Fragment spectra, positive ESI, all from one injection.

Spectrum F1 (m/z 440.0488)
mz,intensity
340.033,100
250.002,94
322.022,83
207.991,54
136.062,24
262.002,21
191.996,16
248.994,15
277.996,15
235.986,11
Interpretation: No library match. No confident formula. Losses from the precursor: C6H10O5 to 277.996. Fragments with one fitting formula: 136.062 C5H6N5+. Commonly read as 136.062 (protonated adenine), though other structures fit. Retention time: 22 s.

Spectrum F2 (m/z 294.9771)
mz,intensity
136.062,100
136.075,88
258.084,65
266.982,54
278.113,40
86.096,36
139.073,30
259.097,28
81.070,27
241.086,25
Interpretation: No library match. No confident formula. Losses from the precursor: CO to 266.982. Fragments with one fitting formula: 86.096 C5H12N+, 81.070 C6H9+. Commonly read as 86.096 (leucine or isoleucine immonium), though other structures fit. Retention time: 76 s.

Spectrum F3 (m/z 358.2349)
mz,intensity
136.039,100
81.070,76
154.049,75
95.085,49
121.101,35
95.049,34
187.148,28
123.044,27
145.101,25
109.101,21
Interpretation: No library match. No confident formula. Fragments with one fitting formula: 154.049 C7H8NO3+, 145.101 C11H13+, 123.044 C7H7O2+, 109.101 C8H13+, 95.085 C7H11+, 95.049 C6H7O+, 81.070 C6H9+. Retention time: 337 s.

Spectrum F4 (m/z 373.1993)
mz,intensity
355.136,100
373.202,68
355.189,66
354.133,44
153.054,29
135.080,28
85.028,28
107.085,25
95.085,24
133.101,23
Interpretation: Ion formula probably C22H29O5+. Confidence 0.76. Retention time: 274 s.
Peaks: 373.202 C22H29O5+ (precursor) | 355.189 C22H27O4+ loss of H2O | 153.054 C8H9O3+ | 135.080 C9H11O+ | 133.101 C10H13+ | 107.085 C8H11+ | 95.085 C7H11+ | 85.028 C4H5O2+

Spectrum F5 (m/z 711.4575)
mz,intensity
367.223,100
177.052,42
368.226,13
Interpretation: Ion formula probably C44H64NaO6+. Likely class: Prenol lipids. Confidence 0.72. Retention time: 452 s.
Peaks: 367.223 C22H32NaO3+ | 177.052 C8H10NaO3+

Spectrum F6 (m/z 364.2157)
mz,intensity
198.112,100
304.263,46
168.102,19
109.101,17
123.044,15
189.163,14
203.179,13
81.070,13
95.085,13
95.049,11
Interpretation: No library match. No confident formula. Fragments with one fitting formula: 123.044 C7H7O2+, 109.101 C8H13+, 95.085 C7H11+, 95.049 C6H7O+, 81.070 C6H9+. Retention time: 444 s.

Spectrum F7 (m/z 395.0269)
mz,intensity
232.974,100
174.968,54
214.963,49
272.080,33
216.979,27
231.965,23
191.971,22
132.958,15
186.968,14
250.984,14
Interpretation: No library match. No confident formula. Losses from the precursor: C6H10O5 to 232.974, C6H12O6 to 214.963. Retention time: 21 s.

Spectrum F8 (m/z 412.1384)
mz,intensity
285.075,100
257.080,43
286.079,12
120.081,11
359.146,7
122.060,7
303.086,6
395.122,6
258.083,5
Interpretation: Ion formula probably C22H22NO7+. Confidence 0.59. Retention time: 217 s.
Peaks: 303.086 C16H15O6+ loss of C6H7NO | 285.075 C16H13O5+ loss of C6H9NO2 | 257.080 C15H13O4+ loss of C7H9NO3 | 122.060 C7H8NO+ | 120.081 C8H10N+

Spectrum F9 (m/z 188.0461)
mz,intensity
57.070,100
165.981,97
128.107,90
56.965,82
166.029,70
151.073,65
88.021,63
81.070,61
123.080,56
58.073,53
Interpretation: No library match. No confident formula. Fragments with one fitting formula: 123.080 C8H11O+, 81.070 C6H9+, 57.070 C4H9+. Retention time: 141 s.

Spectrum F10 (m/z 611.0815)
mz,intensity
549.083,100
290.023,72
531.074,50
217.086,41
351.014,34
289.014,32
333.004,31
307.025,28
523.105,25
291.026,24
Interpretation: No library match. No confident formula. Retention time: 212 s.

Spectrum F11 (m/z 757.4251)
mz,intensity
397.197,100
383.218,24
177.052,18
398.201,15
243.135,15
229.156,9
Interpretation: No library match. Tentative formulas, best first: C37H67NaO12P+ (100% of fragment height). Retention time: 335 s.

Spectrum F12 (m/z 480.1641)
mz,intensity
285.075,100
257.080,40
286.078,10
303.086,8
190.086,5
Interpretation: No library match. Tentative formulas, best first: C18H30N3O10S+ (93% of fragment height). Retention time: 293 s.

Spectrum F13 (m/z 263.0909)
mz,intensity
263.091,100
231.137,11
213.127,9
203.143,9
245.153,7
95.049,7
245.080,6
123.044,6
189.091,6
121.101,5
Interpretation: Ion C14H15O5+, likely [M+H]+ of C14H14O5; structure open. This scan alone may not settle the call. Confidence 0.75. Retention time: 285 s.
Peaks: 263.091 C14H15O5+ (precursor) | 245.080 C14H13O4+ loss of H2O | 189.091 C12H13O2+ loss of C2H2O3 | 123.044 C7H7O2+ loss of C7H8O3 | 95.049 C6H7O+ loss of C8H8O4

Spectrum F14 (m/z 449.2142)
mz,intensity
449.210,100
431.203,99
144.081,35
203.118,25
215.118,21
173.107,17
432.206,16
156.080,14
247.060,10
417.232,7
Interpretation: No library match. Tentative formulas, best first: C20H29N6O6+ (74% of fragment height). Fragments with one fitting formula: 173.107 C11H13N2+, 156.080 C11H10N+, 144.081 C10H10N+. Retention time: 261 s.

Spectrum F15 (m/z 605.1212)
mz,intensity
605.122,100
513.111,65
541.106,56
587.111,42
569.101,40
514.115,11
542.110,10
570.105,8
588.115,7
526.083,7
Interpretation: Ion formula probably C38H21O8+. Confidence 0.51. Retention time: 252 s.

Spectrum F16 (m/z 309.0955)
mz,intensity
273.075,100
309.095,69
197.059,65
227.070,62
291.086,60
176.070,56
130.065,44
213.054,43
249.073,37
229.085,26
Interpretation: Ion formula probably C15H17O7+. This scan alone may not settle the call. Confidence 0.78. Retention time: 167 s.
Peaks: 309.095 C15H17O7+ (precursor) | 291.086 C15H15O6+ loss of H2O | 273.075 C15H13O5+ loss of 2 H2O | 229.085 C14H13O3+ loss of CH4O4 | 227.070 C14H11O3+ loss of CH6O4 | 213.054 C13H9O3+ loss of C2H8O4 | 197.059 C13H9O2+ loss of C2H8O5

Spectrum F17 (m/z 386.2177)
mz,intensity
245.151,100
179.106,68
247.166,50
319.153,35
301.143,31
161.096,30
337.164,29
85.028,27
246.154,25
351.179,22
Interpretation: Ion C19H32NO7+, likely [M+NH4]+ of C19H28O7; structure open. Confidence 0.96. Retention time: 257 s.
Peaks: 351.179 C19H27O6+ loss of H2O + NH3 | 337.164 C18H25O6+ loss of CH7NO | 319.153 C18H23O5+ loss of CH9NO2 | 301.143 C18H21O4+ loss of CH11NO3 | 179.106 C11H15O2+ | 161.096 C11H13O+ | 85.028 C4H5O2+

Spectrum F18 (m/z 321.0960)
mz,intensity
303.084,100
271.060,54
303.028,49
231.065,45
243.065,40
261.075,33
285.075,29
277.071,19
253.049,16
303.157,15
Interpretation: Ion C16H17O7+, likely [M+H]+ of C16H16O7; structure open. Confidence 0.88. Retention time: 292 s.
Peaks: 285.075 C16H13O5+ loss of 2 H2O | 271.060 C15H11O5+ loss of CH6O2 | 261.075 C14H13O5+ loss of C2H4O2 | 253.049 C15H9O4+ loss of CH8O3 | 243.065 C14H11O4+ loss of C2H6O3 | 231.065 C13H11O4+ loss of C3H6O3

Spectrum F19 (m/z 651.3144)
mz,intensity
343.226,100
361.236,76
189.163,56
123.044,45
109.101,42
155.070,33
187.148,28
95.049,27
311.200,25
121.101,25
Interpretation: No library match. Tentative formulas, best first: C37H47O10+ (93% of fragment height). If right, neutral C37H46O10, [M+H]+. Assuming C37H47O10+: fragment formulas: 361.236 C22H33O4+, 343.226 C22H31O3+, 311.200 C21H27O2+, 189.163 C14H21+, 187.148 C14H19+, 155.070 C8H11O3+, 123.044 C7H7O2+, 109.101 C8H13+, 95.049 C6H7O+. Retention time: 393 s.

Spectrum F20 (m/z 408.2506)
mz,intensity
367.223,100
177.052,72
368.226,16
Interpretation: Ion C24H35NNaO3+, likely [M+Na]+ of C24H35NO3; structure open. Another ion of the same compound would help confirm this. Confidence 0.81. Retention time: 443 s.
Peaks: 367.223 C22H32NaO3+ loss of C2H3N | 177.052 C8H10NaO3+

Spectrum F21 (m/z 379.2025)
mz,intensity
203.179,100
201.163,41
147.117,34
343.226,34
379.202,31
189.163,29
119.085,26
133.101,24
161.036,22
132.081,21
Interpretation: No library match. No confident formula. Losses from the precursor: HCl to 343.226. Fragments with one fitting formula: 147.117 C11H15+, 133.101 C10H13+, 132.081 C9H10N+, 119.085 C9H11+. Retention time: 463 s.

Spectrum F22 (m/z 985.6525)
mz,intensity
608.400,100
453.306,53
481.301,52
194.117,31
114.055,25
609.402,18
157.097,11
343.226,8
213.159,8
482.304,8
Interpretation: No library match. No confident formula. Fragments with one fitting formula: 157.097 C7H13N2O2+, 114.055 C5H8NO2+. Retention time: 346 s.

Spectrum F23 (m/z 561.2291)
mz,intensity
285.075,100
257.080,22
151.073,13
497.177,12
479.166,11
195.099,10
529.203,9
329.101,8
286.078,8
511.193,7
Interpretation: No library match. No confident formula. Retention time: 254 s.

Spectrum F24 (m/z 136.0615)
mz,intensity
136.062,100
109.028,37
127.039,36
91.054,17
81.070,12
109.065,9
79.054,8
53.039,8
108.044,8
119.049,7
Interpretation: Ion formula probably C5H6N5+. Retention time: 53 s.

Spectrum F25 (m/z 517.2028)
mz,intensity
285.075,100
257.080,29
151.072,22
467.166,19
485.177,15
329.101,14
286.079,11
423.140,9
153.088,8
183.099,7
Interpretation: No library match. No confident formula. Losses from the precursor: CH4O to 485.177. Retention time: 235 s.

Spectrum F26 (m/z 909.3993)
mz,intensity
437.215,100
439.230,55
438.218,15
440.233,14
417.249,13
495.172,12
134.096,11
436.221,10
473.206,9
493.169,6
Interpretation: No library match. No confident formula. Fragments with one fitting formula: 134.096 C9H12N+. Retention time: 276 s.

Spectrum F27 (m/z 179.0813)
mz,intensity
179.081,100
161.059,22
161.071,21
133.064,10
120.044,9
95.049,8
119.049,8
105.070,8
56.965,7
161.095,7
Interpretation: Composition C9H11N2O2+; not identified further. Confidence 1.00. Retention time: 180 s.
Peaks: 179.081 C9H11N2O2+ (precursor) | 161.071 C9H9N2O+ loss of H2O | 120.044 C7H6NO+ loss of C2H5NO | 119.049 C8H7O+ loss of CH4N2O | 105.070 C8H9+ loss of CH2N2O2 | 95.049 C6H7O+ loss of C3H4N2O

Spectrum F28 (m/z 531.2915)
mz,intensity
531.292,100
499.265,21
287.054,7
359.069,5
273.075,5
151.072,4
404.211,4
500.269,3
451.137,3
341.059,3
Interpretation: Ion C28H44NaO8+, likely [M+Na]+ of C28H44O8; structure open. This scan alone may not settle the call. Confidence 0.92. Retention time: 254 s.
Peaks: 531.292 C28H44NaO8+ (precursor) | 499.265 C27H40NaO7+ loss of CH4O | 273.075 C15H13O5+ | 151.072 C7H12NaO2+

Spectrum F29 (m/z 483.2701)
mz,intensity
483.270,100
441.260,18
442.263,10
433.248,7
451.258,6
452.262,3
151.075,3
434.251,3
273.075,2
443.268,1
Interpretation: Ion C27H40NaO6+, likely [M+Na]+ of C27H40O6; structure open. Retention time: 252 s.

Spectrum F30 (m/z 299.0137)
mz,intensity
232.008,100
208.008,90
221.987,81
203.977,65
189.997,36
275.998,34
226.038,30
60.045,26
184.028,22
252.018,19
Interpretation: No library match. Tentative formulas, best first: C13H10Cl2FN2O+ (59% of fragment height). Fragments with one fitting formula: 60.045 C2H6NO+. Retention time: 75 s.

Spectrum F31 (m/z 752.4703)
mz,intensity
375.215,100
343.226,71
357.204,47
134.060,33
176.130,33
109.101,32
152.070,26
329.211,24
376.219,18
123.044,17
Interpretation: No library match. No confident formula. Fragments with one fitting formula: 152.070 C8H10NO2+, 123.044 C7H7O2+, 109.101 C8H13+. Retention time: 336 s.

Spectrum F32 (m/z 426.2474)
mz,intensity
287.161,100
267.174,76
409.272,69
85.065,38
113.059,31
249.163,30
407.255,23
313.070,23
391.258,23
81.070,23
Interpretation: Ion formula probably C22H36NO7+. Another ion of the same compound would help confirm this. Confidence 0.77. Retention time: 305 s.
Peaks: 267.174 C19H23O+ loss of C3H13NO6 | 249.163 C19H21+ loss of C3H15NO7 | 113.059 C6H9O2+ | 85.065 C5H9O+ | 81.070 C6H9+

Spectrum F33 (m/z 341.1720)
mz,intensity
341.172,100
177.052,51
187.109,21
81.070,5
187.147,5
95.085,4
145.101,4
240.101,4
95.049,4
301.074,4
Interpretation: Ion formula probably C19H26NaO4+. Confidence 0.83. Retention time: 304 s.
Peaks: 341.172 C19H26NaO4+ (precursor) | 187.147 C14H19+ loss of C5H7NaO4 | 187.109 C11H16NaO+ loss of C8H10O3 | 177.052 C8H10NaO3+ loss of C11H16O | 145.101 C11H13+ loss of C8H13NaO4 | 95.085 C7H11+ | 95.049 C6H7O+ | 81.070 C6H9+

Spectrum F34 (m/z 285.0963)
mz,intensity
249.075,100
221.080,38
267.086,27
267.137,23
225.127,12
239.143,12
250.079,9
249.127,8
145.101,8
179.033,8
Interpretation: Ion C13H17O7+, likely [M+H]+ of C13H16O7; structure open. Confidence 0.85. Retention time: 232 s.
Peaks: 267.086 C13H15O6+ loss of H2O | 249.075 C13H13O5+ loss of 2 H2O | 221.080 C12H13O4+ loss of CH2O2 + H2O | 179.033 C9H7O4+ loss of C4H10O3 | 145.101 C11H13+ loss of C2H4O7

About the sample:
Organism: Alternaria
MS platform: Q Exactive
Study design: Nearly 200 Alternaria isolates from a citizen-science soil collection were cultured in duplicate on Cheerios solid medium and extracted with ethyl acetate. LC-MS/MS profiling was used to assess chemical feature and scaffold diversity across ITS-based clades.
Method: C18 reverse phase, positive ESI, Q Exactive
Material: fungal culture extract
Extract: ethyl acetate
Time: 3 weeks
Project: Chemical and Genetic Fungal Diversity
MassIVE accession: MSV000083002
